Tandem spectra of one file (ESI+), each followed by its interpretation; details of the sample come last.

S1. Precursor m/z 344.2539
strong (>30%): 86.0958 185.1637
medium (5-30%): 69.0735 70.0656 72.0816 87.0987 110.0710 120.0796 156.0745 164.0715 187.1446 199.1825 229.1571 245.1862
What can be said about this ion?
Tentatively Val-Leu-Ile, CCC(C)C(NC(=O)C(CC(C)C)NC(=O)C(N)C(C)C)C(=O)O or a related isomer (C17H33N3O4, [M+H]+). Class: Polypeptides. RT 238 s.
Structure candidates for C17H33N3O4 [M+H]+, most likely first: Val-Ile-Ile, CCC(C)C(NC(=O)C(NC(=O)C(N)C(C)C)C(C)CC)C(=O)O 6%; Val-Ile-Leu, CCC(C)C(NC(=O)C(N)C(C)C)C(=O)NC(CC(C)C)C(=O)O 4%; Val-Leu-Ile, CCC(C)C(NC(=O)C(CC(C)C)NC(=O)C(N)C(C)C)C(=O)O 3%; something else 87%
Peak formulas, by exact mass: 70.0656 C4H8N+; 72.0816 C4H10N+; 86.0958 C5H12N+; 110.0710 C5H8N3+; 120.0796 C8H10N+; 185.1637 C10H21N2O+ (loss of C7H13NO3); 187.1446 C9H19N2O2+ (loss of C8H15NO2); 229.1571 C16H21O+ (loss of CH13N3O3); 245.1862 C12H25N2O3+ (loss of C5H9NO)

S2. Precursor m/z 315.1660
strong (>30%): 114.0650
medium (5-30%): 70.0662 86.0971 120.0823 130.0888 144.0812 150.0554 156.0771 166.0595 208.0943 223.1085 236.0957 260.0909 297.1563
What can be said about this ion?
By mass alone: 144.0812 C10H10N+, 114.0650 C4H8N3O+, 86.0971 C5H12N+. Ranked ion formulas (unconfirmed): C13H23N4O5+, score 0.20. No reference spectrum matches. RT 219 s.

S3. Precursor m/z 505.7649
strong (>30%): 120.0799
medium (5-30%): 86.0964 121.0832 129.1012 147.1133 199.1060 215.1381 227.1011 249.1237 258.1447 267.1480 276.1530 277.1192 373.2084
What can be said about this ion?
By mass alone: 120.0799 C8H10N+, 86.0964 C5H12N+. Commonly read as 120.0799 (phenylalanine immonium), though other structures fit. No confident formula. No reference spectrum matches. RT 245 s.

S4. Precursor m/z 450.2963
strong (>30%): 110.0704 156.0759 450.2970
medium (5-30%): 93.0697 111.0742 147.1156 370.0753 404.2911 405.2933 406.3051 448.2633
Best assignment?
Ion C24H40N3O5+, likely [M+H]+ of C24H39N3O5; structure open. Class: Carboxylic acids and derivatives. RT 290 s.
Peak formulas, by exact mass: 93.0697 C7H9+; 110.0704 C5H8N3+; 147.1156 C11H15+; 156.0759 C6H10N3O2+; 404.2911 C23H38N3O3+ (loss of CH2O2); 406.3051 C23H40N3O3+ (loss of CO2); 450.2970 precursor

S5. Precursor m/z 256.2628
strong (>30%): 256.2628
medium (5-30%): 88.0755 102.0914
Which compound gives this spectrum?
Ion C16H34NO+, likely [M+H]+ of C16H33NO; structure open. RT 493 s.
Structure candidates for C16H33NO [M+H]+, most likely first: Palmitamide, CCCCCCCCCCCCCCCC(N)=O 30%; N-methylpentadecanamide, CCCCCCCCCCCCCCC(=O)NC 6%; N-tetradecylacetamide, CCCCCCCCCCCCCCNC(C)=O 3%; something else 61%
Peak formulas, by exact mass: 88.0755 C4H10NO+ (loss of C12H24); 102.0914 C5H12NO+ (loss of C11H22); 256.2628 precursor

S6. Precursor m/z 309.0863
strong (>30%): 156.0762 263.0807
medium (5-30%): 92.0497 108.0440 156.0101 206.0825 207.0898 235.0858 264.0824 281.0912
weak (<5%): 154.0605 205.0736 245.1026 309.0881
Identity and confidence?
[M+H]+ of C17H12N2O4, probably Flazin, O=C(O)c1cc2c([nH]c3ccccc32)c(-c2ccc(CO)o2)n1. Class: Harmala alkaloids. RT 286 s.
Structure candidates for C17H12N2O4 [M+H]+, most likely first: Flazin, O=C(O)c1cc2c([nH]c3ccccc32)c(-c2ccc(CO)o2)n1 78%; something else 22%
Peak formulas, by exact mass: 92.0497 C6H6N+; 108.0440 C6H6NO+; 205.0736 C14H9N2+ (loss of C3H4O4); 206.0825 C14H10N2+•; 207.0898 C14H11N2+ (loss of C3H2O4); 235.0858 C15H11N2O+ (loss of C2H2O3); 263.0807 C16H11N2O2+ (loss of CH2O2); 281.0912 C16H13N2O3+ (loss of CO); 309.0881 precursor

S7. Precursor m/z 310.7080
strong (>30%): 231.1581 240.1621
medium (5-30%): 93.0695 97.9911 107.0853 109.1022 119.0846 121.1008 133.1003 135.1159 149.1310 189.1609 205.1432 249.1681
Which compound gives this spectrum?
By mass alone: 107.0853 C8H11+, 93.0695 C7H9+. No confident formula. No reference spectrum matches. RT 465 s.

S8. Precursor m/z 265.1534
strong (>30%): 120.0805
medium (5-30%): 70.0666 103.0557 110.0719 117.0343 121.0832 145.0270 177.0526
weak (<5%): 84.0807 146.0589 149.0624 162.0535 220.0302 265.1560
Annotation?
[M+H]+ of C14H20N2O3; probably Phenylalanylvaline, CC(C)C(NC(=O)C(N)Cc1ccccc1)C(=O)O or a near isomer. Class: Carboxylic acids and derivatives. RT 208 s.
Structure candidates for C14H20N2O3 [M+H]+, most likely first: Phenylalanylvaline, CC(C)C(NC(=O)C(N)Cc1ccccc1)C(=O)O 49%; something else 51%
Peak formulas, by exact mass: 84.0807 C5H10N+ (loss of C9H11NO3); 120.0805 C8H10N+ (loss of C6H11NO3); 145.0270 C9H5O2+ (loss of C5H16N2O); 162.0535 C9H8NO2+ (loss of C5H13NO); 177.0526 C10H9O3+ (loss of C4H12N2); 265.1560 precursor

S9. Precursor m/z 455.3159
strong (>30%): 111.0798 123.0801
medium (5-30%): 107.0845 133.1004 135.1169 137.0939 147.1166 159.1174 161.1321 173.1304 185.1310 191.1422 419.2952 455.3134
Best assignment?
Ion C29H43O4+, likely [M+H]+ of C29H42O4; structure open. RT 377 s.
Peak formulas, by exact mass: 107.0845 C8H11+; 111.0798 C7H11O+; 123.0801 C8H11O+; 133.1004 C10H13+; 135.1169 C10H15+; 147.1166 C11H15+; 161.1321 C12H17+; 185.1310 C14H17+; 191.1422 C13H19O+; 419.2952 C29H39O2+ (loss of 2 H2O); 455.3134 precursor

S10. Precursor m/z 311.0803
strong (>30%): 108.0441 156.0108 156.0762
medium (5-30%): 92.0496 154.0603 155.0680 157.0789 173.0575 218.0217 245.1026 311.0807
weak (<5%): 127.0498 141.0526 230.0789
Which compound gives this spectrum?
[M+H]+ of C12H14N4O4S, probably Sulfadimethoxine, COc1cc(NS(=O)(=O)c2ccc(N)cc2)nc(OC)n1. Class: Benzene and substituted derivatives. RT 278 s.
Structure candidates for C12H14N4O4S [M+H]+, most likely first: Sulfadimethoxine, COc1cc(NS(=O)(=O)c2ccc(N)cc2)nc(OC)n1 79%; sulphamoprine, COc1cc(OC)nc(NS(=O)(=O)c2ccc(N)cc2)n1 9%; Sulfadoxine, COc1ncnc(NS(=O)(=O)c2ccc(N)cc2)c1OC 5%; something else 7%
Peak formulas, by exact mass: 92.0496 C6H6N+; 108.0441 C6H6NO+; 154.0603 C6H8N3O2+ (loss of C6H7NO2S); 156.0108 C6H6NO2S+ (loss of C6H9N3O2); 156.0762 C6H10N3O2+ (loss of C6H5NO2S); 218.0217 C6H8N3O4S+ (loss of C6H7N); 245.1026 C12H13N4O2+ (loss of H2O2S); 311.0807 precursor

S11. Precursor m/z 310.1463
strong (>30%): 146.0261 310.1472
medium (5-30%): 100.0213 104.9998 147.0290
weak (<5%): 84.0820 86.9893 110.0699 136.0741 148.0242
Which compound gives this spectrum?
Ranked ion formulas (unconfirmed): C16H24NO3S+, score 0.77. If right, neutral C16H23NO3S, [M+H]+. If C16H24NO3S+: fragment formulas: 146.0261 C5H8NO2S+, 104.9998 C3H5O2S+, 100.0213 C4H6NS+. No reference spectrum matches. RT 212 s.

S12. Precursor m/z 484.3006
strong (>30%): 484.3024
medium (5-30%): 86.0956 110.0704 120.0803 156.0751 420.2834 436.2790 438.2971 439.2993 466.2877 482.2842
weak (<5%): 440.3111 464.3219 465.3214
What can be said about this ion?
Precursor loses H2O to 466.2877, CO2 to 440.3111, CH2O2 + H2O to 420.2834. Ranked ion formulas (unconfirmed): C24H42N3O7+, score 0.64. If right, neutral C24H41N3O7, [M+H]+. If C24H42N3O7+: fragments: 466.2877 C24H40N3O6+, 440.3111 C23H42N3O5+, 438.2971 C23H40N3O5+, 436.2790 C23H38N3O5+, 420.2834 C23H38N3O4+, 156.0751 C6H10N3O2+, 120.0803 C8H10N+, 110.0704 C5H8N3+, 86.0956 C5H12N+. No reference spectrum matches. RT 268 s.

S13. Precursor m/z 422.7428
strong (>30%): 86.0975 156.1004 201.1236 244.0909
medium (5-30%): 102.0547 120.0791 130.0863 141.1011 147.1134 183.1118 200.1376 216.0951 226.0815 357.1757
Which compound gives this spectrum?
By mass alone: 130.0863 C6H12NO2+, 102.0547 C4H8NO2+. No confident formula. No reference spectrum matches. RT 242 s.

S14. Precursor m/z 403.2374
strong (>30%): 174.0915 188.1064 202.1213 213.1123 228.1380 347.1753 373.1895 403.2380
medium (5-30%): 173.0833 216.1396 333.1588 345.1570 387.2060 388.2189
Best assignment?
Precursor loses C4H8 to 347.1753. Ranked ion formulas (unconfirmed): C18H35N4O4S+, score 0.20. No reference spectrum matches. RT 482 s.

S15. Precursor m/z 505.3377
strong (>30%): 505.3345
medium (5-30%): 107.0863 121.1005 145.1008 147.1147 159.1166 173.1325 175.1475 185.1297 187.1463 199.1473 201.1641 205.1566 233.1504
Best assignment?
By mass alone: 173.1325 C13H17+, 159.1166 C12H15+, 145.1008 C11H13+, 121.1005 C9H13+, 107.0863 C8H11+. No confident formula. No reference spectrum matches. RT 335 s.

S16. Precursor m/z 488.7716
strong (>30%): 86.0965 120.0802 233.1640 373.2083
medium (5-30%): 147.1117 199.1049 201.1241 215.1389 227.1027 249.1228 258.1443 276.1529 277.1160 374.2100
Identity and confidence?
By mass alone: 147.1117 C6H15N2O2+, 120.0802 C8H10N+, 86.0965 C5H12N+. Commonly read as 120.0802 (phenylalanine immonium), 86.0965 (leucine or isoleucine immonium), though other structures fit. No confident formula. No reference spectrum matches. RT 242 s.

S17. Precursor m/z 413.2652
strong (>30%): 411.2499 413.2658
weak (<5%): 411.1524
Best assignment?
The ion is C24H38NaO4+. RT 376 s.

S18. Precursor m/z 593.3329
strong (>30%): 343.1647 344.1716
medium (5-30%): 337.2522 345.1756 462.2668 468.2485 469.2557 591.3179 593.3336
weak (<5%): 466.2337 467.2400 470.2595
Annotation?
Ion C33H45N4O6+, likely [M+H]+ of C33H44N4O6; structure open. Class: Tetrapyrroles and derivatives. RT 286 s.
Structure candidates for C33H44N4O6 [M+H]+, most likely first: CCC1=C(C)C(=O)NC1CC1=NC(=Cc2[nH]c(CC3NC(=O)C(CC)C3C)c(C)c2CCC(=O)O)C(CCC(=O)O)=C1C (in silico) 12%; CCC=C(C)C(Cc1[nH]c(C=C2N=C(CC3NC(=O)C(C)=C3CC)C(C)=C2CCC(=O)O)c(CCC(=O)O)c1C)NC=O 4%; something else 84%
Peak formulas, by exact mass: 337.2522 C24H33O+; 343.1647 C19H23N2O4+; 344.1716 C19H24N2O4+•; 462.2668 C32H34N2O+•; 467.2400 C28H35O6+ (loss of C5H10N4); 469.2557 C28H37O6+ (loss of C5H8N4); 593.3336 precursor

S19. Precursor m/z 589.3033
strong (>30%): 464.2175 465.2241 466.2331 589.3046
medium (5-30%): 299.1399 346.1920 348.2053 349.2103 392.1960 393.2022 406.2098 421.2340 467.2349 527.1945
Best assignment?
Ion C33H41N4O6+, likely [M+H]+ of C33H40N4O6; structure open. Class: Tetrapyrroles and derivatives. RT 313 s.
Structure candidates for C33H40N4O6 [M+H]+, most likely first: CC=C1C(=CC2=NC(=Cc3[nH]c(CC4NC(=O)C(CC)=C4C)c(C)c3CCC(=O)O)C(CCC(=O)O)=C2C)NC(=O)C1C (in silico) 13%; something else 87%
Peak formulas, by exact mass: 348.2053 C22H26N3O+; 392.1960 C23H26N3O3+ (loss of C10H15NO3); 406.2098 C24H28N3O3+ (loss of C9H13NO3); 465.2241 C28H33O6+ (loss of C5H8N4); 589.3046 precursor

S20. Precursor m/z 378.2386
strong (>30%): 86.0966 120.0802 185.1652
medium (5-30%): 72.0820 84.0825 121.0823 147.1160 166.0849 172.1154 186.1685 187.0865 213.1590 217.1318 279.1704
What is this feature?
Tentatively Val-Ile-Phe, CCC(C)C(NC(=O)C(N)C(C)C)C(=O)NC(Cc1ccccc1)C(=O)O or a related isomer (C20H31N3O4, [M+H]+). Class: Polypeptides. RT 253 s.
Structure candidates for C20H31N3O4 [M+H]+, most likely first: Val-Leu-Phe, CC(C)CC(NC(=O)C(N)C(C)C)C(=O)NC(Cc1ccccc1)C(=O)O 19%; Val-Ile-Phe, CCC(C)C(NC(=O)C(N)C(C)C)C(=O)NC(Cc1ccccc1)C(=O)O 8%; something else 73%
Peak formulas, by exact mass: 86.0966 C5H12N+; 120.0802 C8H10N+; 147.1160 C11H15+; 166.0849 C9H12NO2+; 185.1652 C10H21N2O+ (loss of C10H11NO3); 187.0865 C11H11N2O+ (loss of C9H21NO3); 213.1590 C11H21N2O2+ (loss of C9H11NO2); 217.1318 C13H17N2O+ (loss of C7H15NO3); 279.1704 C15H23N2O3+ (loss of C5H9NO)

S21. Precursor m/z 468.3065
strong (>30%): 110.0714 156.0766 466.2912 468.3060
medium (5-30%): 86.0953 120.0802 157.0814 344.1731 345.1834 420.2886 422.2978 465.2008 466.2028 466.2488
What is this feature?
Best ion formula, uncertain: C24H42N3O6+. RT 274 s.
Peak formulas, by exact mass: 86.0953 C5H12N+; 110.0714 C5H8N3+; 120.0802 C8H10N+; 156.0766 C6H10N3O2+; 422.2978 C23H40N3O4+ (loss of CH2O2); 468.3060 precursor

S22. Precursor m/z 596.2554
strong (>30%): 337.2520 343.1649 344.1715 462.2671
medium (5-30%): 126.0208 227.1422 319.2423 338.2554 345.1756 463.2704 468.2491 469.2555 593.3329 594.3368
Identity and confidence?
Tentatively 3-Sulfocholyltaurine, CC(CCC(=O)NCCS(=O)(=O)O)C1CCC2C3C(O)CC4CC(OS(=O)(=O)O)CCC4(C)C3CC(O)C12C or a related isomer (C26H45NO10S2, [M+H]+). Class: Steroids and steroid derivatives. RT 289 s.
Structure candidates for C26H45NO10S2 [M+H]+, most likely first: 3-Sulfocholyltaurine, CC(CCC(=O)NCCS(=O)(=O)O)C1CCC2C3C(O)CC4CC(OS(=O)(=O)O)CCC4(C)C3CC(O)C12C 42%; CC(CCC(=O)NCCS(=O)(=O)O)C1CCC2C3C(OS(=O)(=O)O)CC4CC(O)CCC4(C)C3CC(O)C12C 6%; something else 52%
Peak formulas, by exact mass: 126.0208 C2H8NO3S+; 227.1422 C16H19O+; 468.2491 C25H40O6S+•

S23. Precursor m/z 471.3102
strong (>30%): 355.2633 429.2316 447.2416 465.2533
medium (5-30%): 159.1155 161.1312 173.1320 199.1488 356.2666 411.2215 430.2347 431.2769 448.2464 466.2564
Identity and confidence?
By mass alone: 173.1320 C13H17+, 161.1312 C12H17+. No confident formula. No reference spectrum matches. RT 323 s.

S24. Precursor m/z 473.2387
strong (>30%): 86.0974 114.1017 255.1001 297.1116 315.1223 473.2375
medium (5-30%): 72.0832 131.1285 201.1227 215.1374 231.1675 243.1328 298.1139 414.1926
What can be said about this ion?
Best ion formula, uncertain: C24H33N4O6+. RT 246 s.
Peak formulas, by exact mass: 114.1017 C5H12N3+; 131.1285 C5H15N4+; 201.1227 C9H17N2O3+; 215.1374 C10H19N2O3+; 243.1328 C11H19N2O4+; 255.1001 C16H15O3+; 297.1116 C18H17O4+ (loss of C6H16N4O2); 315.1223 C18H19O5+ (loss of C6H14N4O); 473.2375 precursor

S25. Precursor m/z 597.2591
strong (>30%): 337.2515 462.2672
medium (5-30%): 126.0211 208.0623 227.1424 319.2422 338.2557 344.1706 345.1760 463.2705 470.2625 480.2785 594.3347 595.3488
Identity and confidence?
Tentatively 3-Sulfocholyltaurine, CC(CCC(=O)NCCS(=O)(=O)O)C1CCC2C3C(O)CC4CC(OS(=O)(=O)O)CCC4(C)C3CC(O)C12C or a related isomer (C26H45NO10S2, [M+H]+). Class: Steroids and steroid derivatives. The selected precursor is its M+1 isotope peak. RT 288 s.

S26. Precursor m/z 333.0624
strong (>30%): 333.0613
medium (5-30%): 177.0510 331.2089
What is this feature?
The ion is C12H14N4NaO4S+. This ion alone may not settle the call. RT 278 s.

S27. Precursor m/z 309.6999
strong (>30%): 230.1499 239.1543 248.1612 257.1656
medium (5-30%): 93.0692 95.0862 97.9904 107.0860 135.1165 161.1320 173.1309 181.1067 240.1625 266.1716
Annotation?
By mass alone: 107.0860 C8H11+, 95.0862 C7H11+, 93.0692 C7H9+. No confident formula. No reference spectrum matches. RT 473 s.

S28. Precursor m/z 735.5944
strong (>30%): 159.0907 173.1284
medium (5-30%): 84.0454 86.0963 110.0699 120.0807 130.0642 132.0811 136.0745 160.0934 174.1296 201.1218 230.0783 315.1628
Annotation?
By mass alone: 159.0907 C10H11N2+, 132.0811 C9H10N+, 130.0642 C9H8N+, 120.0807 C8H10N+, 86.0963 C5H12N+. Commonly read as 159.0907 (tryptophan immonium), 120.0807 (phenylalanine immonium), 86.0963 (leucine or isoleucine immonium), though other structures fit. No confident formula. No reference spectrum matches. RT 261 s.

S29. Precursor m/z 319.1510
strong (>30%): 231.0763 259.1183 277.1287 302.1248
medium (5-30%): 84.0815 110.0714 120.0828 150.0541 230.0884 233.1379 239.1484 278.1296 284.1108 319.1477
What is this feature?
Precursor loses NH3 to 302.1248. By mass alone: 84.0815 C5H10N+. Ranked ion formulas (unconfirmed): C17H20N4NaO+, score 0.12. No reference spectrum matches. RT 209 s.

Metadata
Species: Mus musculus
MS platform: maXis
Preparation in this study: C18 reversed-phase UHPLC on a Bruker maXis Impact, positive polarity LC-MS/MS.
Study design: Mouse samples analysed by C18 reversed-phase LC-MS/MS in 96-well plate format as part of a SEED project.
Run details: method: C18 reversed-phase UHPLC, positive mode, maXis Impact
Study: SEED - select analysis files
Tags: SEED
